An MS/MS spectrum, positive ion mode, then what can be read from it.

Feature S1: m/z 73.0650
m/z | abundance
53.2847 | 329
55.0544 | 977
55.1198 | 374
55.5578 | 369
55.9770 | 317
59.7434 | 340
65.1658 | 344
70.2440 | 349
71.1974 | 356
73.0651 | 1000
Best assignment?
Composition C4H9O+; not identified further. This scan alone may not settle the call. Some main peaks are unassigned, so the spectrum may be mixed. Retention 836 s. CE 35.

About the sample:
Sample origin: Vibrio cholerae
MS platform: Thermo Fusion Orbitrap
Sample: strain: N16961 background; material: bacterial cells; method: rp pos; factor: mutanat; sample source: Bacterial origin
Data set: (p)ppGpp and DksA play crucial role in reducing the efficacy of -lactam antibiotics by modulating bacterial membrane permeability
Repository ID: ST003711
